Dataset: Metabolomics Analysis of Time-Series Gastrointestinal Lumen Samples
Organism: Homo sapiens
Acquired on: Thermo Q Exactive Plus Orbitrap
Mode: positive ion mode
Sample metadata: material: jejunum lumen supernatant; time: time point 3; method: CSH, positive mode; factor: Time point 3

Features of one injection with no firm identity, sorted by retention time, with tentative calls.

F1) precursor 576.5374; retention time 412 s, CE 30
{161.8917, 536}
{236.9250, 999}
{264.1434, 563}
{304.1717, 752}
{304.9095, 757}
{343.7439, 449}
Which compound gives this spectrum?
Reads as inorganic or metal-containing ion. Estimated probability 0.65.

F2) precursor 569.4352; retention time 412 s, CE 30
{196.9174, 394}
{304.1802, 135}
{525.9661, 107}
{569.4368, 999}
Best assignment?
Ion formula C35H62KO3+; adduct and structure open. Another ion of the same compound would help confirm this.

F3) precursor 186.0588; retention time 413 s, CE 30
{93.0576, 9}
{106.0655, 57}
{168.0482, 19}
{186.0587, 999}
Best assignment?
Tentative composition C8H12NO2S+. The call may need more than this one scan. Estimated probability 0.84.
Peaks:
  93.0576 = C6H7N+•
  106.0655 = C7H8N+ (CH4O2S lost)
  168.0482 = C8H10NOS+ (H2O lost)
  186.0587 = C8H12NO2S+ precursor

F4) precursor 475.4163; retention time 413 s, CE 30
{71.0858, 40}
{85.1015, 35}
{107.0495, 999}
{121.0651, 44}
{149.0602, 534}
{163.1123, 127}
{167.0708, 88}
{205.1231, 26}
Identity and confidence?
[M+H]+ of C31H54O3; probably octadecyl 3-(3-tert-butyl-4-hydroxyphenyl)propanoate, CCCCCCCCCCCCCCCCCCOC(=O)CCc1ccc(O)c(C(C)(C)C)c1 or a near isomer. Class: Fatty Acyls. Estimated probability 0.71.
Candidates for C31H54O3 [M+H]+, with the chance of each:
  octadecyl 3-(3-tert-butyl-4-hydroxyphenyl)propanoate, CCCCCCCCCCCCCCCCCCOC(=O)CCc1ccc(O)c(C(C)(C)C)c1: 0.71
  tetradecyl 3-(3,5-ditert-butyl-4-hydroxyphenyl)propanoate, CCCCCCCCCCCCCCOC(=O)CCc1cc(C(C)(C)C)c(O)c(C(C)(C)C)c1: 0.04
  other: 0.25
Peaks:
  71.0858 = C5H11+
  107.0495 = C7H7O+
  121.0651 = C8H9O+
  149.0602 = C9H9O2+
  163.1123 = C11H15O+
  167.0708 = C9H11O3+

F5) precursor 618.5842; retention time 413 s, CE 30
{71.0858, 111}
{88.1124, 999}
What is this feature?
Tentative composition C40H76NO3+. A better scan would help confirm this. Estimated probability 0.88.
Peaks:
  71.0858 = C5H11+
  88.1124 = C5H14N+

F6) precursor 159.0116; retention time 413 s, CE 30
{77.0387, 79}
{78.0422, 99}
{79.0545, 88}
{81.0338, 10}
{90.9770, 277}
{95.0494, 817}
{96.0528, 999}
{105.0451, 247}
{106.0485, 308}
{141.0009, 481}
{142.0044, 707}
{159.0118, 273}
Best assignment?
Ion formula C6H7O3S+; adduct and structure open. Much of the strong signal is not assigned to this ion.

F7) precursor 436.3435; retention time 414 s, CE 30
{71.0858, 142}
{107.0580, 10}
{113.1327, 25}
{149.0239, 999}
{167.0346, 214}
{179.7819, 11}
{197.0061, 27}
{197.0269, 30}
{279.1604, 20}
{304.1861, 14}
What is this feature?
Ion C26H46NO4+, likely [M+NH4]+ of C26H42O4; structure open. Estimated probability 0.93.
Candidates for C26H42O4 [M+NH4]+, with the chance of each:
  Dinonyl phthalate, CCCCCCCCCOC(=O)c1ccccc1C(=O)OCCCCCCCCC: 0.11
  Octyl decyl phthalate, CCCCCCCCCCOC(=O)c1ccccc1C(=O)OCCCCCCCC: 0.05
  1-O-heptyl 2-O-undecyl benzene-1,2-dicarboxylate, CCCCCCCCCCCOC(=O)c1ccccc1C(=O)OCCCCCCC: 0.04
  bis(2-ethylheptyl) benzene-1,2-dicarboxylate, CCCCCC(CC)COC(=O)c1ccccc1C(=O)OCC(CC)CCCCC: 0.03
  other: 0.77
Peaks:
  71.0858 = C5H11+
  149.0239 = C8H5O3+
  167.0346 = C8H7O4+

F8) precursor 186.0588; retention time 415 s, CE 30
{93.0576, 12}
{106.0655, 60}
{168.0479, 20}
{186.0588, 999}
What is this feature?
Tentative composition C8H12NO2S+. The call may need more than this one scan. Estimated probability 0.77.
Peaks:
  93.0576 = C6H7N+•
  106.0655 = C7H8N+ (CH4O2S lost)
  168.0479 = C8H10NOS+ (H2O lost)
  186.0588 = C8H12NO2S+ precursor

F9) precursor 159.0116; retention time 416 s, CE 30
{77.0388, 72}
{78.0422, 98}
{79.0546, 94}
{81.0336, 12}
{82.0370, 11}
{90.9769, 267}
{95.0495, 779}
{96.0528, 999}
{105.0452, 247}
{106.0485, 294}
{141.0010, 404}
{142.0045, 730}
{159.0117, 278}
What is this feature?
Ion formula C6H7O3S+; adduct and structure open. Much of the strong signal is not assigned to this ion. The spectrum may be mixed.

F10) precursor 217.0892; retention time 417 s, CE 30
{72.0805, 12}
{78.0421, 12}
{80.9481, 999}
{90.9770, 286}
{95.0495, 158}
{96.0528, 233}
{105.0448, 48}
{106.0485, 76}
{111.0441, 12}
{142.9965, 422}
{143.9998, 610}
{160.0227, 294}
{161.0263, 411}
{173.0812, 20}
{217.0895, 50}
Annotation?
Losses from the precursor: C4H8 to 161.0263. Small ions: 95.0495 C6H7O+.

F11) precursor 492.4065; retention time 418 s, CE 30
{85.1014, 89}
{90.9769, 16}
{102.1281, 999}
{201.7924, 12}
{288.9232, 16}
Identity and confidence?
Tentative composition C30H54NO4+. Estimated probability 0.72.
Peaks:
  85.1014 = C6H13+
  102.1281 = C6H16N+

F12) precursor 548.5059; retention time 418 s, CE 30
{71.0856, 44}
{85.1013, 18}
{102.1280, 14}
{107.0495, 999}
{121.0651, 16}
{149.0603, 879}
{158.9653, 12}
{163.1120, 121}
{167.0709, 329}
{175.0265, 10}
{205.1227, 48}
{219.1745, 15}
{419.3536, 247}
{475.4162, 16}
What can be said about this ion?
[M+NH4]+ of C35H62O3; probably Irganox 1076, CCCCCCCCCCCCCCCCCCOC(=O)CCc1cc(C(C)(C)C)c(O)c(C(C)(C)C)c1 or a near isomer. Estimated probability 0.82.
Candidates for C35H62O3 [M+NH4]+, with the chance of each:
  Irganox 1076, CCCCCCCCCCCCCCCCCCOC(=O)CCc1cc(C(C)(C)C)c(O)c(C(C)(C)C)c1: 0.82
  other: 0.18
Peaks:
  71.0856 = C5H11+
  107.0495 = C7H7O+
  149.0603 = C9H9O2+
  163.1120 = C11H15O+
  167.0709 = C9H11O3+
  205.1227 = C13H17O2+
  419.3536 = C27H47O3+

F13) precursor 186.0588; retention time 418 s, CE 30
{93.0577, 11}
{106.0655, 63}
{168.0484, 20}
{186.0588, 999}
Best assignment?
Tentative composition C8H12NO2S+. The call may need more than this one scan. Estimated probability 0.83.
Peaks:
  93.0577 = C6H7N+•
  106.0655 = C7H8N+ (CH4O2S lost)
  168.0484 = C8H10NOS+ (H2O lost)
  186.0588 = C8H12NO2S+ precursor

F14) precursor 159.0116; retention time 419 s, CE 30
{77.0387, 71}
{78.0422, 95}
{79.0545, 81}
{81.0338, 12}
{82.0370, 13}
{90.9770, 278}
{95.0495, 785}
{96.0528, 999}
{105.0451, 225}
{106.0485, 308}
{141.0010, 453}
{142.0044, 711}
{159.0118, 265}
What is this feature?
Ion formula C6H7O3S+; adduct and structure open. Much of the strong signal is not assigned to this ion. The spectrum may be mixed.

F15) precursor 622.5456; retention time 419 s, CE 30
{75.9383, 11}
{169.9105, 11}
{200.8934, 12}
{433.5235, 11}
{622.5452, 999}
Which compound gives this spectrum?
Reads as inorganic or metal-containing ion. Estimated probability 0.65.

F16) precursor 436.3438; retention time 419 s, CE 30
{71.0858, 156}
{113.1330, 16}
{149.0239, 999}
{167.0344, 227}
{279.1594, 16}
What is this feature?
Ion C26H46NO4+, likely [M+NH4]+ of C26H42O4; structure open. Class: Benzene and substituted derivatives. Estimated probability 0.93.
Candidates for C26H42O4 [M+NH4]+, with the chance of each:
  Dinonyl phthalate, CCCCCCCCCOC(=O)c1ccccc1C(=O)OCCCCCCCCC: 0.11
  Octyl decyl phthalate, CCCCCCCCCCOC(=O)c1ccccc1C(=O)OCCCCCCCC: 0.05
  1-O-heptyl 2-O-undecyl benzene-1,2-dicarboxylate, CCCCCCCCCCCOC(=O)c1ccccc1C(=O)OCCCCCCC: 0.04
  bis(2-ethylheptyl) benzene-1,2-dicarboxylate, CCCCCC(CC)COC(=O)c1ccccc1C(=O)OCC(CC)CCCCC: 0.03
  other: 0.77
Peaks:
  71.0858 = C5H11+
  149.0239 = C8H5O3+
  167.0344 = C8H7O4+
